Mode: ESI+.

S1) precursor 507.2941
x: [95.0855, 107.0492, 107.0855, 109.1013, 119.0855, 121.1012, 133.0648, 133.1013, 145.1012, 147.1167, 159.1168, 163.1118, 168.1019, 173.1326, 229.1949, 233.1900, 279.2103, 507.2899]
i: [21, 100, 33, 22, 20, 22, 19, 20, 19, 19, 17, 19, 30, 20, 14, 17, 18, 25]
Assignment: Ion C28H43O8+, likely [M+H]+ of C28H42O8; structure open. Retention 5.7 min.
Fragment ions: 95.0855: C7H11+; 107.0492: C7H7O+; 107.0855: C8H11+; 109.1013: C8H13+; 119.0855: C9H11+; 133.0648: C9H9O+; 145.1012: C11H13+; 159.1168: C12H15+; 163.1118: C11H15O+; 173.1326: C13H17+; 229.1949: C17H25+; 233.1900: C16H25O+; 279.2103: C21H27+; 507.2899: C28H43O8+ (precursor)

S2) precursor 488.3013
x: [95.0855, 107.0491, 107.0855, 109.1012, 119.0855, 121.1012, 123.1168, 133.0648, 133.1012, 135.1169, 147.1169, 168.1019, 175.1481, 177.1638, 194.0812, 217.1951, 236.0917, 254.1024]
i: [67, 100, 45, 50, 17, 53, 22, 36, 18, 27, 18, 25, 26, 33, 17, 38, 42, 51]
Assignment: Ion formula probably C28H42NO6+. A better scan would help confirm this. Retention 5.6 min.
Fragment ions: 95.0855: C7H11+; 107.0491: C7H7O+; 107.0855: C8H11+; 109.1012: C8H13+; 119.0855: C9H11+; 123.1168: C9H15+; 133.0648: C9H9O+; 168.1019: C9H14NO2+; 175.1481: C13H19+; 177.1638: C13H21+; 194.0812: C10H12NO3+; 217.1951: C16H25+; 236.0917: C12H14NO4+; 254.1024: C12H16NO5+

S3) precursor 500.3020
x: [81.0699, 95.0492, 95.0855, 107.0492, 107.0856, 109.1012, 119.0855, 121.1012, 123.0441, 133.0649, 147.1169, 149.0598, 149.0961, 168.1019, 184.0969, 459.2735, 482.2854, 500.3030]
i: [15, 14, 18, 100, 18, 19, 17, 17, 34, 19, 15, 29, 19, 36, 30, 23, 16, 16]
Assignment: Ion formula probably C29H42NO6+. Another ion of the same compound would help confirm this. Retention 5.6 min.
Fragment ions: 81.0699: C6H9+; 95.0492: C6H7O+; 95.0855: C7H11+; 107.0492: C7H7O+; 107.0856: C8H11+; 109.1012: C8H13+; 119.0855: C9H11+; 123.0441: C7H7O2+; 133.0649: C9H9O+; 149.0598: C9H9O2+; 149.0961: C10H13O+; 168.1019: C9H14NO2+; 184.0969: C9H14NO3+; 459.2735: C27H39O6+ loss of C2H3N; 500.3030: C29H42NO6+ (precursor)

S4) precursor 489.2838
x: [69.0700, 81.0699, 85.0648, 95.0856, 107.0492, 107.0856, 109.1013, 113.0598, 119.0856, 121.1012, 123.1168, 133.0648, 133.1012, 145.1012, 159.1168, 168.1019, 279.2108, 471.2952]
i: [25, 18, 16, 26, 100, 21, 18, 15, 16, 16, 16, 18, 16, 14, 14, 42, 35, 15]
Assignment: Ion formula probably C28H41O7+. Retention 5.5 min.
Fragment ions: 69.0700: C5H9+; 81.0699: C6H9+; 85.0648: C5H9O+; 95.0856: C7H11+; 107.0492: C7H7O+; 107.0856: C8H11+; 109.1013: C8H13+; 113.0598: C6H9O2+; 119.0856: C9H11+; 123.1168: C9H15+; 133.0648: C9H9O+; 145.1012: C11H13+; 159.1168: C12H15+; 279.2108: C21H27+

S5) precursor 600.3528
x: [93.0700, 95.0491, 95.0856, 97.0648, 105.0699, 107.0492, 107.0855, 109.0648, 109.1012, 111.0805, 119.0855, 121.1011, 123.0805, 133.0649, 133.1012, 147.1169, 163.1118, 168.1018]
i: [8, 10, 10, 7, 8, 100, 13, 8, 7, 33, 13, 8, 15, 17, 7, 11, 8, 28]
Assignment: Ion formula probably C34H50NO8+. Retention 5.5 min.
Fragment ions: 93.0700: C7H9+; 95.0491: C6H7O+; 95.0856: C7H11+; 97.0648: C6H9O+; 105.0699: C8H9+; 107.0492: C7H7O+; 107.0855: C8H11+; 109.0648: C7H9O+; 109.1012: C8H13+; 111.0805: C7H11O+; 119.0855: C9H11+; 123.0805: C8H11O+; 133.0649: C9H9O+; 163.1118: C11H15O+; 168.1018: C9H14NO2+

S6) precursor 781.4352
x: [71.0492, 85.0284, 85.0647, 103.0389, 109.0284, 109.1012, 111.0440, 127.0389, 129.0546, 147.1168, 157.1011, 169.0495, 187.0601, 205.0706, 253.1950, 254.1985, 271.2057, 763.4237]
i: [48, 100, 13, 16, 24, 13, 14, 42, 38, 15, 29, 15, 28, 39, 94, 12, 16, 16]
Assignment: Ion C41H65O14+, likely [M+H]+ of C41H64O14; structure open. Class: Steroids and steroid derivatives. Retention 5.6 min.
Fragment ions: 71.0492: C4H7O+; 85.0284: C4H5O2+; 85.0647: C5H9O+; 103.0389: C4H7O3+; 109.0284: C6H5O2+; 109.1012: C8H13+; 111.0440: C6H7O2+; 127.0389: C6H7O3+; 129.0546: C6H9O3+; 157.1011: C12H13+; 169.0495: C8H9O4+; 187.0601: C8H11O5+; 205.0706: C8H13O6+; 253.1950: C19H25+; 271.2057: C19H27O+; 763.4237: C41H63O13+ loss of H2O

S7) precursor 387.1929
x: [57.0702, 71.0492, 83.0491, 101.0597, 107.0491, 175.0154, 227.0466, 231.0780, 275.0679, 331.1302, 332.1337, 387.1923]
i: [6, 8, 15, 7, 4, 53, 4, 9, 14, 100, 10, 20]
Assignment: Ion formula probably C21H27N2O5+. Retention 5.7 min.

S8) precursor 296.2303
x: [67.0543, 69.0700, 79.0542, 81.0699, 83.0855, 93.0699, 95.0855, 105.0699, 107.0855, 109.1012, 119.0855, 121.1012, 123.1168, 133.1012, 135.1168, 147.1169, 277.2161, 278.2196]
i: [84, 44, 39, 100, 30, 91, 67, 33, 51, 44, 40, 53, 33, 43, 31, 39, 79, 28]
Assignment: Ion C18H31O3+, likely [M+H]+ of C18H30O3; structure open. The selected precursor is its M+1 isotope peak. Retention 5.5 min.

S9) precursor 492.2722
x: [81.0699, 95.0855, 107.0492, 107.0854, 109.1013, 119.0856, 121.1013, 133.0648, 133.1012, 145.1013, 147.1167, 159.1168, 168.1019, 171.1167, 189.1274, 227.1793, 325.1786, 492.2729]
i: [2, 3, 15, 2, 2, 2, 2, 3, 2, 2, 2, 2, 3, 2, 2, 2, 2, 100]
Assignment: Ion C28H39NNaO5+, likely [M+Na]+ of C28H39NO5; structure open. Another ion of the same compound would help confirm this. Retention 5.4 min.
Fragment ions: 81.0699: C6H9+; 95.0855: C7H11+; 107.0492: C7H7O+; 107.0854: C8H11+; 109.1013: C8H13+; 119.0856: C9H11+; 133.0648: C9H9O+; 145.1013: C11H13+; 159.1168: C12H15+; 168.1019: C9H14NO2+; 171.1167: C13H15+; 189.1274: C13H17O+; 227.1793: C17H23+; 492.2729: C28H39NNaO5+ (precursor)

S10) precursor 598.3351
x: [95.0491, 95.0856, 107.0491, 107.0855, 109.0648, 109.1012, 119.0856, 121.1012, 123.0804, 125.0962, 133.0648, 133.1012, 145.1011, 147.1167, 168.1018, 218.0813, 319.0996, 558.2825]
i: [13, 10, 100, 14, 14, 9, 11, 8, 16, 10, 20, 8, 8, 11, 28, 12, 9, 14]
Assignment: Tentative formulas, best first: C27H53NO11P+ (95% of fragment height); C32H49NNaO8+ (95% of fragment height). If C27H53NO11P+: assigned ions: 218.0813 C12H12NO3+, 168.1018 C9H14NO2+, 145.1011 C11H13+, 133.0648 C9H9O+, 125.0962 C8H13O+, 123.0804 C8H11O+, 119.0856 C9H11+, 109.1012 C8H13+, 109.0648 C7H9O+, 107.0855 C8H11+, 107.0491 C7H7O+, 95.0856 C7H11+, 95.0491 C6H7O+. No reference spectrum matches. Retention 5.6 min.

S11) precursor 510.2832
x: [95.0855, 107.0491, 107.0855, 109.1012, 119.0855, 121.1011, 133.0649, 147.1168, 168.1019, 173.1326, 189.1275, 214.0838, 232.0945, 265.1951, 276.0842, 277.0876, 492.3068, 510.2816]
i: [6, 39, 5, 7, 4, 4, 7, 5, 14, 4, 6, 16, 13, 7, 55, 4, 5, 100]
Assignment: Tentative formulas, best first: C23H45NO9P+ (93% of fragment height). If right, neutral C23H44NO9P, [M+H]+. If C23H45NO9P+: fragment formulas: 276.0842 C7H19NO8P+, 265.1951 C20H25+, 232.0945 C6H19NO6P+, 214.0838 C6H17NO5P+, 189.1275 C13H17O+, 173.1326 C13H17+, 168.1019 C9H14NO2+, 133.0649 C9H9O+, 119.0855 C9H11+, 109.1012 C8H13+, 107.0855 C8H11+, 107.0491 C7H7O+, 95.0855 C7H11+. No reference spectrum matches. Retention 5.6 min.

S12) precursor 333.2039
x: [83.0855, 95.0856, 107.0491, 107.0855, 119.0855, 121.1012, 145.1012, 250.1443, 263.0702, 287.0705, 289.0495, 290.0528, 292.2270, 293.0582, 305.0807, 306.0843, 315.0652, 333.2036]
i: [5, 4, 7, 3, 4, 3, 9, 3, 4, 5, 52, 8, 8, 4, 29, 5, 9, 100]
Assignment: The ion is C18H30NaO4+. A better scan would help confirm this. Retention 5.5 min.

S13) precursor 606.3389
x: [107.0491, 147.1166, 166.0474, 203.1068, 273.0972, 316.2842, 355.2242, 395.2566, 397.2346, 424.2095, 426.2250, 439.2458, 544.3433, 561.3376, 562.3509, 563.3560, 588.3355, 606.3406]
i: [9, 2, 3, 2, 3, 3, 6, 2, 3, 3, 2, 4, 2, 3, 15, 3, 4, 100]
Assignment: Ion C34H49NNaO7+, likely [M+Na]+ of C34H49NO7; structure open. Retention 5.6 min.
Fragment ions: 107.0491: C7H7O+; 166.0474: C6H9NNaO3+; 203.1068: C13H15O2+; 273.0972: C12H17O7+; 316.2842: C18H38NO3+; 355.2242: C21H32NaO3+; 395.2566: C24H36NaO3+; 397.2346: C23H34NaO4+; 424.2095: C23H31NNaO5+ loss of C11H18O2; 426.2250: C23H33NNaO5+ loss of C11H16O2; 439.2458: C25H36NaO5+ loss of C9H13NO2; 562.3509: C33H49NNaO5+ loss of CO2; 606.3406: C34H49NNaO7+ (precursor)

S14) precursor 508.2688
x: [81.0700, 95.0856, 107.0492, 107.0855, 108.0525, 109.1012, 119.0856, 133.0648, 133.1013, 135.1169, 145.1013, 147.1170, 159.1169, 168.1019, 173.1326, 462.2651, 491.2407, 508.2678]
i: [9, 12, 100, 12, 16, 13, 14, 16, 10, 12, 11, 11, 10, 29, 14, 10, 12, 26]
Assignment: Ion formula probably C30H38NO6+. A better scan would help confirm this. Retention 5.5 min.
Fragment ions: 81.0700: C6H9+; 95.0856: C7H11+; 107.0492: C7H7O+; 107.0855: C8H11+; 109.1012: C8H13+; 119.0856: C9H11+; 133.0648: C9H9O+; 145.1013: C11H13+; 159.1169: C12H15+; 168.1019: C9H14NO2+; 173.1326: C13H17+; 462.2651: C29H36NO4+ loss of CH2O2; 508.2678: C30H38NO6+ (precursor)

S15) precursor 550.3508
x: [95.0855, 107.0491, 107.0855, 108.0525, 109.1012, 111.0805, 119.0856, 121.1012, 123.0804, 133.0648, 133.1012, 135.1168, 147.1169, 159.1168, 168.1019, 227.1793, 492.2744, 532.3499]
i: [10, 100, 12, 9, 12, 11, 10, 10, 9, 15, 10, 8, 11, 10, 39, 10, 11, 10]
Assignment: Fragments with one fitting formula: 159.1168 C12H15+, 123.0804 C8H11O+, 119.0856 C9H11+, 111.0805 C7H11O+, 109.1012 C8H13+, 107.0855 C8H11+, 107.0491 C7H7O+, 95.0855 C7H11+. Tentative formulas, best first: C34H48NO5+ (92% of fragment height). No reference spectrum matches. Retention 5.4 min.

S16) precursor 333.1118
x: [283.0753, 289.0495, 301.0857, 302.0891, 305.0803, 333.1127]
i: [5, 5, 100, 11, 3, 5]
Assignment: Ion C21H17O4+, likely [M+H]+ of C21H16O4; structure open. Retention 5.6 min.
Fragment ions: 283.0753: C20H11O2+ loss of CH6O2; 301.0857: C20H13O3+ loss of CH4O; 333.1127: C21H17O4+ (precursor)

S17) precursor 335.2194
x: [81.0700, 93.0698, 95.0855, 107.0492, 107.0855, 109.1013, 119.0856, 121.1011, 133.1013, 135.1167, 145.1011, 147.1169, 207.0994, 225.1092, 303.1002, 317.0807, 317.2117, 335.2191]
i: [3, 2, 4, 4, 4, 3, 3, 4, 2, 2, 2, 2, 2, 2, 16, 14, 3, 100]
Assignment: Ion C18H32NaO4+, likely [M+Na]+ of C18H32O4; structure open. A better scan would help confirm this. Retention 5.7 min.
Fragment ions: 81.0700: C6H9+; 93.0698: C7H9+; 95.0855: C7H11+; 107.0492: C7H7O+; 107.0855: C8H11+; 109.1013: C8H13+; 119.0856: C9H11+; 145.1011: C11H13+ loss of C7H19NaO4; 207.0994: C10H16NaO3+ loss of C8H16O; 225.1092: C10H18NaO4+ loss of C8H14; 335.2191: C18H32NaO4+ (precursor)

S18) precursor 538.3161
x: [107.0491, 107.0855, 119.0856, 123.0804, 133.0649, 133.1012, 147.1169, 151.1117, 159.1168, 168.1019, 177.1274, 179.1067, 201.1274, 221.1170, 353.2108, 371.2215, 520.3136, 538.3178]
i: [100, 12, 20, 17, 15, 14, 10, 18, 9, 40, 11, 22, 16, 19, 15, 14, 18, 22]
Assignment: Ion formula probably C32H44NO6+. Another ion of the same compound would help confirm this. Retention 5.6 min.
Fragment ions: 107.0491: C7H7O+; 107.0855: C8H11+; 119.0856: C9H11+; 123.0804: C8H11O+; 133.0649: C9H9O+; 151.1117: C10H15O+; 159.1168: C12H15+; 168.1019: C9H14NO2+; 177.1274: C12H17O+; 179.1067: C11H15O2+; 201.1274: C14H17O+; 221.1170: C13H17O3+; 353.2108: C23H29O3+ loss of C9H15NO3; 371.2215: C23H31O4+ loss of C9H13NO2; 538.3178: C32H44NO6+ (precursor)

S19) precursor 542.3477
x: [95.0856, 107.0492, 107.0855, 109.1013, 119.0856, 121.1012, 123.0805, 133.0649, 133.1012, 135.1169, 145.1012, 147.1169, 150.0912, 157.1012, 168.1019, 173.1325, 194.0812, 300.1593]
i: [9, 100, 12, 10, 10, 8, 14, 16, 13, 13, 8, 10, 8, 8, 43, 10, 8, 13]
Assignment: Ion formula probably C32H48NO6+. Retention 5.5 min.
Fragment ions: 95.0856: C7H11+; 107.0492: C7H7O+; 107.0855: C8H11+; 109.1013: C8H13+; 119.0856: C9H11+; 123.0805: C8H11O+; 133.0649: C9H9O+; 145.1012: C11H13+; 150.0912: C9H12NO+; 157.1012: C12H13+; 168.1019: C9H14NO2+; 173.1325: C13H17+; 194.0812: C10H12NO3+; 300.1593: C18H22NO3+

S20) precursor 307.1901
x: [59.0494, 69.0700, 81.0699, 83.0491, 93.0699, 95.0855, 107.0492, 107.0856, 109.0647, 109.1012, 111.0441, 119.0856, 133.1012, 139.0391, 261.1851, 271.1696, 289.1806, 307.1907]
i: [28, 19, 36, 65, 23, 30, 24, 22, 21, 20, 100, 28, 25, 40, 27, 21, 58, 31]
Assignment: Tentatively the lipid FA 18:5;O2 (C18H26O4, [M+H]+). Retention 5.5 min.
Fragment ions: 59.0494: C3H7O+; 69.0700: C5H9+; 81.0699: C6H9+; 83.0491: C5H7O+; 93.0699: C7H9+; 95.0855: C7H11+; 107.0492: C7H7O+; 107.0856: C8H11+; 109.0647: C7H9O+ loss of C11H18O3; 109.1012: C8H13+ loss of C10H14O4; 111.0441: C6H7O2+ loss of C12H20O2; 119.0856: C9H11+ loss of C9H16O4; 139.0391: C7H7O3+ loss of C11H20O; 261.1851: C17H25O2+ loss of CH2O2; 271.1696: C18H23O2+ loss of 2 H2O; 289.1806: C18H25O3+ loss of H2O; 307.1907: C18H27O4+ (precursor)

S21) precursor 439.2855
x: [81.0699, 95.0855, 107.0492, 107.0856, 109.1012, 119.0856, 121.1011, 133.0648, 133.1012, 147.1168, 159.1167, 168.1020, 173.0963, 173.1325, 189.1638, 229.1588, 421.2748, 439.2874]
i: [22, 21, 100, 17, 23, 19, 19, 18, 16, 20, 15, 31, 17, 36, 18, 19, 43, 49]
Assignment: Ion formula probably C28H39O4+. A better scan would help confirm this. Retention 5.6 min.
Fragment ions: 81.0699: C6H9+; 95.0855: C7H11+; 107.0492: C7H7O+; 107.0856: C8H11+; 109.1012: C8H13+; 119.0856: C9H11+; 133.0648: C9H9O+; 159.1167: C12H15+; 173.0963: C12H13O+; 173.1325: C13H17+; 189.1638: C14H21+; 229.1588: C16H21O+; 421.2748: C28H37O3+ loss of H2O; 439.2874: C28H39O4+ (precursor)

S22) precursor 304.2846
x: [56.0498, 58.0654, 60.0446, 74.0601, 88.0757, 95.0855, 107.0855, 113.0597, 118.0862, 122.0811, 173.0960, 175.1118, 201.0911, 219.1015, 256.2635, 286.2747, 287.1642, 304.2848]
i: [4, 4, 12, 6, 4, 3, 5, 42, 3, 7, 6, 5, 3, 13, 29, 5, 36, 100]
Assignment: Tentatively N,N-bis(2-hydroxyethyl)tridecan-1-amine oxide, CCCCCCCCCCCCC[N+]([O-])(CCO)CCO or a related isomer (C17H37NO3, [M+H]+). Retention 5.7 min.
Possible structures for C17H37NO3 [M+H]+ (probability): N,N-bis(2-hydroxyethyl)tridecan-1-amine oxide, CCCCCCCCCCCCC[N+]([O-])(CCO)CCO 0.53; none of these 0.47
Fragment ions: 56.0498: C3H6N+; 58.0654: C3H8N+; 60.0446: C2H6NO+; 74.0601: C3H8NO+; 88.0757: C4H10NO+; 95.0855: C7H11+; 107.0855: C8H11+ loss of C9H27NO3; 113.0597: C6H9O2+ loss of C11H29NO; 118.0862: C5H12NO2+ loss of C12H26O; 122.0811: C4H12NO3+ loss of C13H26; 256.2635: C16H34NO+ loss of CH4O2; 286.2747: C17H36NO2+ loss of H2O; 304.2848: C17H38NO3+ (precursor)

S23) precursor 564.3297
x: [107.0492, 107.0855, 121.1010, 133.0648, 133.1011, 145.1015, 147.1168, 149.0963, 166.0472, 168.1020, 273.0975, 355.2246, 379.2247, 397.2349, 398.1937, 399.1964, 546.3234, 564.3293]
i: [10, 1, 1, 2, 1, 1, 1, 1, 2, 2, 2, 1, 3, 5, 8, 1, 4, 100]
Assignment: Fragments with one fitting formula: 168.1020 C9H14NO2+, 149.0963 C10H13O+, 145.1015 C11H13+, 107.0855 C8H11+, 107.0492 C7H7O+. Tentative formulas, best first: C27H51NO9P+ (89% of fragment height). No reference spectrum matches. Retention 5.5 min.

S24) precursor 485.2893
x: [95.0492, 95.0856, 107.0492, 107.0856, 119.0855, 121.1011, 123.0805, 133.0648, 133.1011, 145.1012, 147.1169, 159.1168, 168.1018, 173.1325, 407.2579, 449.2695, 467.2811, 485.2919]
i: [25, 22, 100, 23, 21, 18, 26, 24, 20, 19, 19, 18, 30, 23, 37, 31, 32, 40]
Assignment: Ion formula probably C27H42NaO6+. A better scan would help confirm this. Retention 5.5 min.
Fragment ions: 95.0492: C6H7O+; 95.0856: C7H11+; 107.0492: C7H7O+; 107.0856: C8H11+; 119.0855: C9H11+; 123.0805: C8H11O+; 133.0648: C9H9O+; 145.1012: C11H13+; 159.1168: C12H15+; 173.1325: C13H17+; 407.2579: C27H35O3+ loss of H7NaO3; 485.2919: C27H42NaO6+ (precursor)

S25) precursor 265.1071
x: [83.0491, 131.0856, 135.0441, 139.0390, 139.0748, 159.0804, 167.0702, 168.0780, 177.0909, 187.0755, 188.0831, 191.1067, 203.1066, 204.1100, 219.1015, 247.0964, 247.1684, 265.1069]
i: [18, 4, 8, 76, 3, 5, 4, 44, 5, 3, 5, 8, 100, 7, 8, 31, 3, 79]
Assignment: Tentatively COc1cc(C(C)C2OC(=O)C=C2C)oc(=O)c1C or a related isomer (C14H16O5, [M+H]+). Retention 5.5 min.
Possible structures for C14H16O5 [M+H]+ (probability): COc1cc(C(C)C2OC(=O)C=C2C)oc(=O)c1C 0.16; none of these 0.84
Fragment ions: 83.0491: C5H7O+ loss of C9H10O4; 135.0441: C8H7O2+ loss of C6H10O3; 139.0390: C7H7O3+ loss of C7H10O2; 159.0804: C11H11O+ loss of C3H6O4; 168.0780: C9H12O3+•; 177.0909: C11H13O2+ loss of C3H4O3; 191.1067: C12H15O2+ loss of C2H2O3; 203.1066: C13H15O2+ loss of CH2O3; 219.1015: C13H15O3+ loss of CH2O2; 247.0964: C14H15O4+ loss of H2O; 265.1069: C14H17O5+ (precursor)

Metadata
Source: Alternaria
Acquired on: Q Exactive
Method: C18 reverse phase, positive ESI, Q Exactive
Time: 3 weeks
Material: fungal culture extract
Extract: ethyl acetate
Dataset: Chemical and Genetic Fungal Diversity
Tags: LCMS, ALTERNARIA
Repository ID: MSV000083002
